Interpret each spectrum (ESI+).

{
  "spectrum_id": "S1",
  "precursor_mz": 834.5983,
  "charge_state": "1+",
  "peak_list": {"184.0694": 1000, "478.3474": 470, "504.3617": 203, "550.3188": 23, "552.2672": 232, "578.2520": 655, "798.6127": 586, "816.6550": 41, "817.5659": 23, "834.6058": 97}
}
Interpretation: Best ion formula, uncertain: C48H85NO8P+. RT 1219 s.

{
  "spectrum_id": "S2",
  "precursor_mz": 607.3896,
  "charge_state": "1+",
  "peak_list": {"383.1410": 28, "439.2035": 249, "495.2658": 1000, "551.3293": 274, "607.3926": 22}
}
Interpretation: Likely formula C38H55O4P ([M+H]+, ion C38H56O4P+). Class: Organic phosphoric acids and derivatives. Confidence 0.88. RT 1263 s.
Chance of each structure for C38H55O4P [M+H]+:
- CC(C)(C)c1ccc(OP(=O)(Oc2ccc(C(C)(C)C)cc2C(C)(C)C)Oc2ccc(C(C)(C)C)cc2C(C)(C)C)cc1 (in silico) 16%
- (2-tert-butylphenyl) bis(2,4-ditert-butylphenyl) phosphate, CC(C)(C)c1ccc(OP(=O)(Oc2ccccc2C(C)(C)C)Oc2ccc(C(C)(C)C)cc2C(C)(C)C)c(C(C)(C)C)c1 4%
- none of these 80%
Peak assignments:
- 439.2035 = C26H32O4P+
- 495.2658 = C30H40O4P+
- 551.3293 = C34H48O4P+
- 607.3926 = C38H56O4P+ precursor

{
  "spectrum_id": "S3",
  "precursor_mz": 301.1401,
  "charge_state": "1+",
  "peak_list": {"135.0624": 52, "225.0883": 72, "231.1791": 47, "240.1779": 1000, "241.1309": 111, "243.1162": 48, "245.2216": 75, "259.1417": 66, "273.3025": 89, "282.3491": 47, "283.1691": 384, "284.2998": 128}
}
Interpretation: Ion formula C16H22NaO4+; adduct and structure open. This ion alone may not settle the call. RT 1174 s.

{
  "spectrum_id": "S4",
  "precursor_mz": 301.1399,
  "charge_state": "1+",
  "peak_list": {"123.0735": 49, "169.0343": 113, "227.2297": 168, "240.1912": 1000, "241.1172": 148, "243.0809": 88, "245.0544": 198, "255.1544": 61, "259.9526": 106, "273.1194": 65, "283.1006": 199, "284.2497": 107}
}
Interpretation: Ion formula C16H22NaO4+; adduct and structure open. This ion alone may not settle the call. RT 1313 s.

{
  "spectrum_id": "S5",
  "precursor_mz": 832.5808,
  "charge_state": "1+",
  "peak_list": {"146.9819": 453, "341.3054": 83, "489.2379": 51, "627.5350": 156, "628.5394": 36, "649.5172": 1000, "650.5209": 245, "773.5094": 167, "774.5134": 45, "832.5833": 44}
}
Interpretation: Tentatively the lipid PC 38:4 (C46H84NO8P, [M+Na]+). Confidence 0.50. RT 1234 s.
Peak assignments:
- 146.9819 = C2H5NaO4P+
- 341.3054 = C21H41O3+
- 489.2379 = C25H39NaO6P+
- 773.5094 = C43H75NaO8P+
- 832.5833 = C46H84NNaO8P+ precursor

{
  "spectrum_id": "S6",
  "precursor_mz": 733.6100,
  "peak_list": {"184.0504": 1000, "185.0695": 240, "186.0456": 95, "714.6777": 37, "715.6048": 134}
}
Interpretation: Best ion formula, uncertain: C42H86O7P+. This scan alone may not settle the call. Confidence 0.81. RT 1216 s.
Peak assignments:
- 715.6048 = C42H84O6P+

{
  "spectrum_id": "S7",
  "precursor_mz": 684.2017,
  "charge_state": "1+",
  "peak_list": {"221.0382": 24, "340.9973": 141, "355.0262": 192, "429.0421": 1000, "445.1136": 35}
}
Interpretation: Likely siloxane background ion. This scan alone may not settle the call. Confidence 0.93. RT 1305 s.

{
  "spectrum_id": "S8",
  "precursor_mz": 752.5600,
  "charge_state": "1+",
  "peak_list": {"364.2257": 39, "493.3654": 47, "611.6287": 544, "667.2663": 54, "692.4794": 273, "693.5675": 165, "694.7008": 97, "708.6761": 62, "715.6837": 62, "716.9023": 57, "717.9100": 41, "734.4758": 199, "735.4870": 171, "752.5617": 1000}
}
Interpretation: Best ion formula, uncertain: C43H79NO7P+. This scan alone may not settle the call. RT 1272 s.

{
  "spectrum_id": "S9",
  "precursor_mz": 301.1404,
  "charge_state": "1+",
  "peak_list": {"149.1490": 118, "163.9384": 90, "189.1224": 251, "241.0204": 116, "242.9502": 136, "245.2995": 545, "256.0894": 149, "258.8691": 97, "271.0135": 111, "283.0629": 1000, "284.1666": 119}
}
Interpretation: Ion formula C16H22NaO4+; adduct and structure open. This ion alone may not settle the call. RT 1151 s.

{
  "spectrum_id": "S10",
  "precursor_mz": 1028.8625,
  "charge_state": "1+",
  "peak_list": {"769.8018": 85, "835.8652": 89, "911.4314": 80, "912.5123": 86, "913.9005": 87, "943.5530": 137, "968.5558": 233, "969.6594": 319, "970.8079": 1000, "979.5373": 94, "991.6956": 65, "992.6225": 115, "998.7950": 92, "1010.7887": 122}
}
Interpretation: Best ion formula, uncertain: C67H114NO6+. RT 1287 s.

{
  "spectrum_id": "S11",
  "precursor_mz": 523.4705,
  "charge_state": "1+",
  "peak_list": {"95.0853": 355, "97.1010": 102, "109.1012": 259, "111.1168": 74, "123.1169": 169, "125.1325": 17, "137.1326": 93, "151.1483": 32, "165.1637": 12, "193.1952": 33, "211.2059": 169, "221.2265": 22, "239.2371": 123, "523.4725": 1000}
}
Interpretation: Best ion formula, uncertain: C33H63O4+. RT 1314 s.
Peak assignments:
- 95.0853 = C7H11+
- 97.1010 = C7H13+
- 109.1012 = C8H13+
- 111.1168 = C8H15+
- 123.1169 = C9H15+
- 125.1325 = C9H17+
- 137.1326 = C10H17+
- 151.1483 = C11H19+
- 193.1952 = C14H25+
- 211.2059 = C14H27O+
- 221.2265 = C16H29+
- 239.2371 = C16H31O+
- 523.4725 = C33H63O4+ precursor

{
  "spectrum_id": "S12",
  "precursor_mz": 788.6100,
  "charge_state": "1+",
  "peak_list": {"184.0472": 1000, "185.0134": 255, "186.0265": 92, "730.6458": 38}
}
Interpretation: Best ion formula, uncertain: C44H87NO8P+. This scan alone may not settle the call. Some main peaks are unassigned, so the spectrum may be mixed. RT 1249 s.

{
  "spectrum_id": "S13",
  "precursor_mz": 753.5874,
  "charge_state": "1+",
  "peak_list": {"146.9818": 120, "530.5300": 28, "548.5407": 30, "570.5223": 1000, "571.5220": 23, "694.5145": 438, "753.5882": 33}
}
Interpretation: Probably SM 36:1;O2, C41H83N2O6P, as [M+Na]+. Confidence 0.88. RT 1216 s.
Peak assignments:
- 694.5145 = C38H74NNaO6P+
- 753.5882 = C41H83N2NaO6P+ precursor

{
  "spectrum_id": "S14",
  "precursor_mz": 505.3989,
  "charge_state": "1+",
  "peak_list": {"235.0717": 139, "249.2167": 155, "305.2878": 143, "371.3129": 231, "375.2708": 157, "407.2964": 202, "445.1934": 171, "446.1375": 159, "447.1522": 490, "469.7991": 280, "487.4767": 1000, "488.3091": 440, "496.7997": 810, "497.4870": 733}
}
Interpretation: Best ion formula, uncertain: C30H53N2O4+. This scan alone may not settle the call. Some main peaks are unassigned, so the spectrum may be mixed. RT 1295 s.

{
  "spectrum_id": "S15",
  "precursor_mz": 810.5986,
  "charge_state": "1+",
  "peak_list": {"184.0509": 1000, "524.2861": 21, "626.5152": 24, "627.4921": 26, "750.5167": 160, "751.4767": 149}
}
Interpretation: Probably PC 38:4, C46H84NO8P, as [M+H]+. This scan alone may not settle the call. Confidence 0.73. RT 1231 s.

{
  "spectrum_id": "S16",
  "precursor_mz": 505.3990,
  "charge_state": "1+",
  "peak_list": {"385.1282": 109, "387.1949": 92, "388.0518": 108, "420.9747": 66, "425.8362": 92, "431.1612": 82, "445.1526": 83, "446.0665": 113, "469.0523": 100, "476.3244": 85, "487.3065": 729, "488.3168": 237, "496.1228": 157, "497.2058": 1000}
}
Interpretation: Best ion formula, uncertain: C30H53N2O4+. This scan alone may not settle the call. Some main peaks are unassigned, so the spectrum may be mixed. RT 1173 s.

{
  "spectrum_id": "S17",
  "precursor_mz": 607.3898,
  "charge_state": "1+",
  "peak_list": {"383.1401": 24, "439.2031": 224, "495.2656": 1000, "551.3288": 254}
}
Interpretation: Likely formula C38H55O4P ([M+H]+, ion C38H56O4P+). Class: Organic phosphoric acids and derivatives. Confidence 0.88. RT 1141 s.
Chance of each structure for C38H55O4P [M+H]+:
- CC(C)(C)c1ccc(OP(=O)(Oc2ccc(C(C)(C)C)cc2C(C)(C)C)Oc2ccc(C(C)(C)C)cc2C(C)(C)C)cc1 (in silico) 16%
- (2-tert-butylphenyl) bis(2,4-ditert-butylphenyl) phosphate, CC(C)(C)c1ccc(OP(=O)(Oc2ccccc2C(C)(C)C)Oc2ccc(C(C)(C)C)cc2C(C)(C)C)c(C(C)(C)C)c1 4%
- none of these 80%
Peak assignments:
- 439.2031 = C26H32O4P+
- 495.2656 = C30H40O4P+
- 551.3288 = C34H48O4P+

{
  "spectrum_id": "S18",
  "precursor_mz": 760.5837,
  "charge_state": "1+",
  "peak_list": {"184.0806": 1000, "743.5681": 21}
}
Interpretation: Best ion formula, uncertain: C42H83NO8P+. RT 1251 s.

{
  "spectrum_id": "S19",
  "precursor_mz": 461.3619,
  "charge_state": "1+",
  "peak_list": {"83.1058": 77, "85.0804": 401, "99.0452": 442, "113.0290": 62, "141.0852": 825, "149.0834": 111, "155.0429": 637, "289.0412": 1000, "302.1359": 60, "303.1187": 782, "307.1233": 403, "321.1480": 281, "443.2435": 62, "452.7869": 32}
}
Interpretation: Ion formula C29H49O4+; adduct and structure open. This scan alone may not settle the call. Some main peaks are unassigned, so the spectrum may be mixed. RT 1254 s.

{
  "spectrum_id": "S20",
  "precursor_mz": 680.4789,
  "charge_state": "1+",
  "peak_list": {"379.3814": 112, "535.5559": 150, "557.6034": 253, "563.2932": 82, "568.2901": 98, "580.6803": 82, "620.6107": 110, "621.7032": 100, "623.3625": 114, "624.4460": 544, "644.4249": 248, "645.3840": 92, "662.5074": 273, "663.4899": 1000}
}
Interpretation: Best ion formula, uncertain: C42H67NO4P+. This ion alone may not settle the call. Some main peaks are unassigned, so the spectrum may be mixed. RT 1265 s.

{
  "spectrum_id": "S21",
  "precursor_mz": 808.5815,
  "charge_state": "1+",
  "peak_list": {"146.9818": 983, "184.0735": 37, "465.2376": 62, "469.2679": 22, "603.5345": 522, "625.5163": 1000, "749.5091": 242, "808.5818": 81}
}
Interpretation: Likely formula C44H84NO8P ([M+Na]+, ion C44H84NNaO8P+). Class: Glycerophospholipids. Confidence 0.70. RT 1253 s.
Peak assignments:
- 146.9818 = C2H5NaO4P+
- 465.2376 = C23H39NaO6P+
- 749.5091 = C41H75NaO8P+
- 808.5818 = C44H84NNaO8P+ precursor

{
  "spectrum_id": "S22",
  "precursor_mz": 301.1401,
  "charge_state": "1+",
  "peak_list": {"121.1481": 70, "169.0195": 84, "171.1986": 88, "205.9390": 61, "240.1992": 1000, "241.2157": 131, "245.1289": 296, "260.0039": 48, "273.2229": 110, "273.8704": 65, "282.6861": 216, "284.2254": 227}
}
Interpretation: Best ion formula, uncertain: C16H22NaO4+. This scan alone may not settle the call. RT 1244 s.

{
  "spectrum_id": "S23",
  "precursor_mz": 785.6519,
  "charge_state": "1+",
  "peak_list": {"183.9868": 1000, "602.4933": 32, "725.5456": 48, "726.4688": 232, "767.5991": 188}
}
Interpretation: Best ion formula, uncertain: C45H90N2O6P+. This scan alone may not settle the call. RT 1318 s.

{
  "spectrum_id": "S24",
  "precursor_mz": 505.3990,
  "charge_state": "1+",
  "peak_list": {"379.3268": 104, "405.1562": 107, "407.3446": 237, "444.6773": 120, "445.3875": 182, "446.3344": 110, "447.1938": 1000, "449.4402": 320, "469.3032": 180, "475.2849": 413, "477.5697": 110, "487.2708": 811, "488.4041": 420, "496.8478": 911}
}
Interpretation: Best ion formula, uncertain: C30H53N2O4+. This scan alone may not settle the call. Some main peaks are unassigned, so the spectrum may be mixed. RT 1244 s.

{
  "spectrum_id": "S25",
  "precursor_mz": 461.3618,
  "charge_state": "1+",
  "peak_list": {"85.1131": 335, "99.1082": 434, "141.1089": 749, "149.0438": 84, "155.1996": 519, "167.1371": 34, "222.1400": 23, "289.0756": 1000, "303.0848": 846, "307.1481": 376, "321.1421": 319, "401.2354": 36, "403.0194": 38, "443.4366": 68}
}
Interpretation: Ion formula C29H49O4+; adduct and structure open. This scan alone may not settle the call. Some main peaks are unassigned, so the spectrum may be mixed. RT 1299 s.

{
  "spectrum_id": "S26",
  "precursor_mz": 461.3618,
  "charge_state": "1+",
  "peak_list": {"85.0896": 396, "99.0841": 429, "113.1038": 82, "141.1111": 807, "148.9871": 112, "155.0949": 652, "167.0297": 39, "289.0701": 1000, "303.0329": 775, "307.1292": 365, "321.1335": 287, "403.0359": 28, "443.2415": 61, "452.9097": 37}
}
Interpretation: Ion formula C29H49O4+; adduct and structure open. This scan alone may not settle the call. Some main peaks are unassigned, so the spectrum may be mixed. RT 1182 s.

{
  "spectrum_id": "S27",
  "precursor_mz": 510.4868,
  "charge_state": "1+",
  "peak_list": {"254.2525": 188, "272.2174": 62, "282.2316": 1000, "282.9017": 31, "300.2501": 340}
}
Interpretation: Best ion formula, uncertain: C32H64NO3+. This scan alone may not settle the call. Some main peaks are unassigned, so the spectrum may be mixed. RT 1241 s.

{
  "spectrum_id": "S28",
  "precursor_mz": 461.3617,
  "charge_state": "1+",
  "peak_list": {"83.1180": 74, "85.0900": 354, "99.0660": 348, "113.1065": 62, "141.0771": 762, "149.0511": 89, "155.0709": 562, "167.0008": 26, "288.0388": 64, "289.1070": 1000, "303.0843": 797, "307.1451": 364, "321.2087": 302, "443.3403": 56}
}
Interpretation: Best ion formula, uncertain: C29H49O4+. This scan alone may not settle the call. Some main peaks are unassigned, so the spectrum may be mixed. RT 1145 s.

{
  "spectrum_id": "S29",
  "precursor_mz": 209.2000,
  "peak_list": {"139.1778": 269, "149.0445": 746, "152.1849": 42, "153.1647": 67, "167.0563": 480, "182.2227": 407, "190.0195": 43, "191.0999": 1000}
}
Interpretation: Best ion formula, uncertain: C13H25N2+. This scan alone may not settle the call. Some main peaks are unassigned, so the spectrum may be mixed. RT 1188 s.

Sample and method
MS platform: LTQ Velos ETD
This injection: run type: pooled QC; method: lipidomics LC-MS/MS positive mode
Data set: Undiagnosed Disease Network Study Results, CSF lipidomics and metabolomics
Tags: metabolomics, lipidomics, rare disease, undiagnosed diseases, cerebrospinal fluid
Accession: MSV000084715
